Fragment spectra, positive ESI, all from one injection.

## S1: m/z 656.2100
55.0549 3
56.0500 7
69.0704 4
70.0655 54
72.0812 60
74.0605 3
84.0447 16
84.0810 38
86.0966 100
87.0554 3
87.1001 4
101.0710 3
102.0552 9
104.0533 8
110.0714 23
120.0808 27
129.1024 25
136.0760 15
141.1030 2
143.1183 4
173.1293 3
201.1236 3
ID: Fragments with one fitting formula: 136.0760 C8H10NO+, 120.0808 C8H10N+, 110.0714 C5H8N3+, 102.0552 C4H8NO2+, 86.0966 C5H12N+, 84.0810 C5H10N+, 84.0447 C4H6NO+, 72.0812 C4H10N+, 70.0655 C4H8N+, 56.0500 C3H6N+. Often a marker: 120.0808 (phenylalanine immonium), 110.0714 (histidine immonium), 86.0966 (leucine or isoleucine immonium); isomers are possible. Eluted at 4.4 min.

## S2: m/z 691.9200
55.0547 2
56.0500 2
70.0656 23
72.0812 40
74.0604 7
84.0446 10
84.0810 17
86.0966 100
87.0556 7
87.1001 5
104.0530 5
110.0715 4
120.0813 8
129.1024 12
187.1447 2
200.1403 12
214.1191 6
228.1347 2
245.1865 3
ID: Fragments with one fitting formula: 120.0813 C8H10N+, 87.0556 C3H7N2O+, 86.0966 C5H12N+, 84.0810 C5H10N+, 84.0446 C4H6NO+, 74.0604 C3H8NO+, 72.0812 C4H10N+, 70.0656 C4H8N+. Often a marker: 86.0966 (leucine or isoleucine immonium), 84.0810 (lysine or pipecolate immonium), 70.0656 (proline immonium); isomers are possible. Eluted at 4.2 min.

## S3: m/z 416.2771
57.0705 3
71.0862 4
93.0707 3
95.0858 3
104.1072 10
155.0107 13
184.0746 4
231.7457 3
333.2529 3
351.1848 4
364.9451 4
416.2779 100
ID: Ion formula probably C23H39NNaO4+. Eluted at 6.6 min.
Structure candidates for C23H39NO4 [M+Na]+, most likely first: 2,2-dimethyl-N-(2,4,6-trimethoxyphenyl)dodecanamide, CCCCCCCCCCC(C)(C)C(=O)Nc1c(OC)cc(OC)cc1OC: 0.48; other: 0.52
Peak formulas, by exact mass: 57.0705 = C4H9+; 71.0862 = C5H11+; 93.0707 = C7H9+; 95.0858 = C7H11+; 104.1072 = C5H14NO+; 184.0746 = C10H11NNaO+; 416.2779 = C23H39NNaO4+ (precursor)

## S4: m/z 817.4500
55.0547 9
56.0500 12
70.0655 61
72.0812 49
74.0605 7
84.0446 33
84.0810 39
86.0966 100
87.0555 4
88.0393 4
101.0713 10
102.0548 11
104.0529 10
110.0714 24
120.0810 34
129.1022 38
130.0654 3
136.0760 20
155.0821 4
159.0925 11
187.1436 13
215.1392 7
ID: Fragments with one fitting formula: 159.0925 C10H11N2+, 136.0760 C8H10NO+, 120.0810 C8H10N+, 110.0714 C5H8N3+, 102.0548 C4H8NO2+, 101.0713 C4H9N2O+, 86.0966 C5H12N+, 84.0810 C5H10N+, 84.0446 C4H6NO+, 74.0605 C3H8NO+, 72.0812 C4H10N+, 70.0655 C4H8N+, 56.0500 C3H6N+, 55.0547 C4H7+. Often a marker: 136.0760 (tyrosine immonium), 120.0810 (phenylalanine immonium), 110.0714 (histidine immonium); isomers are possible. Eluted at 4.5 min.

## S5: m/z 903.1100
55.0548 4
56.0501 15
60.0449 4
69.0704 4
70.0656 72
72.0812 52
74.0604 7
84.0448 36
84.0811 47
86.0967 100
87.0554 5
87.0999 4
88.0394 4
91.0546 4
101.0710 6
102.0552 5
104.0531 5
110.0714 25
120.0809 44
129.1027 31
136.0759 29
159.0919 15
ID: Fragments with one fitting formula: 159.0919 C10H11N2+, 136.0759 C8H10NO+, 120.0809 C8H10N+, 110.0714 C5H8N3+, 102.0552 C4H8NO2+, 101.0710 C4H9N2O+, 86.0967 C5H12N+, 84.0811 C5H10N+, 84.0448 C4H6NO+, 74.0604 C3H8NO+, 72.0812 C4H10N+, 70.0656 C4H8N+, 56.0501 C3H6N+. Often a marker: 159.0919 (tryptophan immonium), 136.0759 (tyrosine immonium), 120.0809 (phenylalanine immonium); isomers are possible. Eluted at 5.1 min.

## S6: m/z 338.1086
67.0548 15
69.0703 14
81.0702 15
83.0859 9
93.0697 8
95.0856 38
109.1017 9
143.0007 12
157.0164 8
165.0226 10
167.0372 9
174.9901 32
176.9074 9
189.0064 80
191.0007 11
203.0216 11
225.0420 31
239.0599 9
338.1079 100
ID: Fragments with one fitting formula: 109.1017 C8H13+, 95.0856 C7H11+, 93.0697 C7H9+, 83.0859 C6H11+, 81.0702 C6H9+, 69.0703 C5H9+, 67.0548 C5H7+. Eluted at 8.1 min.

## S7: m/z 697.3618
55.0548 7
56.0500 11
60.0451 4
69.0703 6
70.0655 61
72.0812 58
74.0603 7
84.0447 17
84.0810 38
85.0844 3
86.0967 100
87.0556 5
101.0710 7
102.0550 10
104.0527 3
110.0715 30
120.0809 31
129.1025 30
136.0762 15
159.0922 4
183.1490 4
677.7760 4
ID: Fragments with one fitting formula: 136.0762 C8H10NO+, 120.0809 C8H10N+, 110.0715 C5H8N3+, 102.0550 C4H8NO2+, 101.0710 C4H9N2O+, 87.0556 C3H7N2O+, 86.0967 C5H12N+, 84.0810 C5H10N+, 84.0447 C4H6NO+, 74.0603 C3H8NO+, 72.0812 C4H10N+, 70.0655 C4H8N+, 69.0703 C5H9+, 56.0500 C3H6N+, 55.0548 C4H7+. Often a marker: 120.0809 (phenylalanine immonium), 110.0715 (histidine immonium), 86.0967 (leucine or isoleucine immonium); isomers are possible. Eluted at 4.6 min.

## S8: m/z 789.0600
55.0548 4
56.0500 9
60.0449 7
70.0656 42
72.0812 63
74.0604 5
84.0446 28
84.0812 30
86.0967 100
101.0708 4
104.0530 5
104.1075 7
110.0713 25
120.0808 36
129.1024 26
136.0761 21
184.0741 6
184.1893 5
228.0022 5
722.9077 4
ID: Fragments with one fitting formula: 136.0761 C8H10NO+, 120.0808 C8H10N+, 110.0713 C5H8N3+, 104.1075 C5H14NO+, 86.0967 C5H12N+, 84.0812 C5H10N+, 84.0446 C4H6NO+, 72.0812 C4H10N+, 70.0656 C4H8N+, 60.0449 C2H6NO+, 56.0500 C3H6N+. Often a marker: 136.0761 (tyrosine immonium), 120.0808 (phenylalanine immonium), 110.0713 (histidine immonium); isomers are possible. Eluted at 5.7 min.

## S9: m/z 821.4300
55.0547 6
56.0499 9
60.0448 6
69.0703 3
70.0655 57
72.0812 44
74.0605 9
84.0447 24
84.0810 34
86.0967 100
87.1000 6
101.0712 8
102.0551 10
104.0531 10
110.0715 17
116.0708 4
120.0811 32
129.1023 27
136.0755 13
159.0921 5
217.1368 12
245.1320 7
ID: Fragments with one fitting formula: 159.0921 C10H11N2+, 120.0811 C8H10N+, 110.0715 C5H8N3+, 102.0551 C4H8NO2+, 101.0712 C4H9N2O+, 86.0967 C5H12N+, 84.0810 C5H10N+, 84.0447 C4H6NO+, 74.0605 C3H8NO+, 72.0812 C4H10N+, 70.0655 C4H8N+, 60.0448 C2H6NO+, 56.0499 C3H6N+, 55.0547 C4H7+. Often a marker: 120.0811 (phenylalanine immonium), 110.0715 (histidine immonium), 86.0967 (leucine or isoleucine immonium); isomers are possible. Eluted at 4.4 min.

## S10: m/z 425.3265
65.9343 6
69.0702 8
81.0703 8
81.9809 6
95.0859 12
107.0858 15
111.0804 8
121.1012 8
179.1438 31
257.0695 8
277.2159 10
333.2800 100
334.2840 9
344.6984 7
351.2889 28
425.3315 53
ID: Candidate ion formulas, none certain: C25H45O5+, score 0.89. The first would be C25H44O5 as [M+H]+. Under C25H45O5+: fragment formulas: 351.2889 C22H39O3+, 333.2800 C22H37O2+, 277.2159 C18H29O2+, 179.1438 C12H19O+, 121.1012 C9H13+, 111.0804 C7H11O+, 107.0858 C8H11+, 95.0859 C7H11+, 81.0703 C6H9+, 69.0702 C5H9+. Eluted at 8.0 min.

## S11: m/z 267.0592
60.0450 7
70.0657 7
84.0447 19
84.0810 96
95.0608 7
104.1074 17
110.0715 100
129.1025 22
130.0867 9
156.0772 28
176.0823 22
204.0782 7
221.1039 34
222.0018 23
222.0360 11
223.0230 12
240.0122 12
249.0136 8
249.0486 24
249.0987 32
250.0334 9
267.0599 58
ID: Neutral losses: H2O to 249.0486, C2H7N to 222.0018. Fragments with one fitting formula: 95.0608 C5H7N2+, 84.0810 C5H10N+, 84.0447 C4H6NO+, 70.0657 C4H8N+, 60.0450 C2H6NO+. Often a marker: 84.0810 (lysine or pipecolate immonium), 84.0447 (glutamate or glutamine fragment); isomers are possible. Eluted at 0.2 min.

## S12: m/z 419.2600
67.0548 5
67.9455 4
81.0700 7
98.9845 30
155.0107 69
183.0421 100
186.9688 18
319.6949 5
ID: Fragments with one fitting formula: 81.0700 C6H9+, 67.0548 C5H7+. Eluted at 6.8 min.

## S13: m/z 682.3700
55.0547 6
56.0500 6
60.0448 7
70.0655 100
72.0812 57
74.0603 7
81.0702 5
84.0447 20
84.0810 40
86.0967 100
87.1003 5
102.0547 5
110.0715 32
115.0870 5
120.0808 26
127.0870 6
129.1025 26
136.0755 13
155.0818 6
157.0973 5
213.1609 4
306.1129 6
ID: Fragments with one fitting formula: 155.0818 C7H11N2O2+, 127.0870 C6H11N2O+, 120.0808 C8H10N+, 115.0870 C5H11N2O+, 110.0715 C5H8N3+, 102.0547 C4H8NO2+, 86.0967 C5H12N+, 84.0810 C5H10N+, 84.0447 C4H6NO+, 81.0702 C6H9+, 74.0603 C3H8NO+, 72.0812 C4H10N+, 70.0655 C4H8N+, 60.0448 C2H6NO+, 56.0500 C3H6N+, 55.0547 C4H7+. Often a marker: 120.0808 (phenylalanine immonium), 110.0715 (histidine immonium), 86.0967 (leucine or isoleucine immonium); isomers are possible. Candidate ion formulas, none certain: C37H52N3O9+, score 0.12. Eluted at 5.0 min.

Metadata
Species: Mus musculus
Acquired on: Q Exactive
Study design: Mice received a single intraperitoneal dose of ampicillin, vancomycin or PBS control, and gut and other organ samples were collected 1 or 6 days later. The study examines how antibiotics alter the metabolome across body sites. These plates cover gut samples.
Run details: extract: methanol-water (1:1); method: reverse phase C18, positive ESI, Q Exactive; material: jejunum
Title: ABX 3D Mouse Plates 1-16
Accession: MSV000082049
